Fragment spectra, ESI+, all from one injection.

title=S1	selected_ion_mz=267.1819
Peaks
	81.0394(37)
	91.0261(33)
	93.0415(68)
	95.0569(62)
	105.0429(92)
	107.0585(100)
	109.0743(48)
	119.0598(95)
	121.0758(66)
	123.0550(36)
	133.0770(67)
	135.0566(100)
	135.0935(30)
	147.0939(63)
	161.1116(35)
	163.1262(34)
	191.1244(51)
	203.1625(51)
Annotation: Fragments with one fitting formula: 121.0758 C7H9N2+, 119.0598 C7H7N2+. No formula scored well. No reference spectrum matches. Elutes at 4.6 min.

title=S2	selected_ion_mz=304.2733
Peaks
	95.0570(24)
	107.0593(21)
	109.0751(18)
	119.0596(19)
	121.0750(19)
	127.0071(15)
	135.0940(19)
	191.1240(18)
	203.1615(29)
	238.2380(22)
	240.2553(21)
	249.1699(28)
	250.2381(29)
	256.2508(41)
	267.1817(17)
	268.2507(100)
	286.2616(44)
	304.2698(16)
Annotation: Mass differences fit H2O to 286.2616, 2 H2O to 268.2507. Fragments with one fitting formula: 119.0596 C7H7N2+, 109.0751 C6H9N2+. No formula scored well. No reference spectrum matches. Elutes at 4.6 min.

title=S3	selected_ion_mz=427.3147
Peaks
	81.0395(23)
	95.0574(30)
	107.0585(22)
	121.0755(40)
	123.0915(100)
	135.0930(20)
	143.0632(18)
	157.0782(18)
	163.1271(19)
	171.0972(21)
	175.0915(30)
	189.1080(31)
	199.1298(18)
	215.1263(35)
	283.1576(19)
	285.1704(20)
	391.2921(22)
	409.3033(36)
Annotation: Mass differences fit H2O to 409.3033, 2 H2O to 391.2921. Fragments with one fitting formula: 123.0915 C7H11N2+, 121.0755 C7H9N2+. No formula scored well. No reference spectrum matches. Elutes at 4.7 min.

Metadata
Source: Aureoboletus mirabilis
MS platform: impact HD
Material: mushroom fruiting body tissue
Extract: methanol
Setting: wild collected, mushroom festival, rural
Title: Mount Pisgah Mushrooms 2019 Samples
Tags: Mushrooms, Mount Pisgah
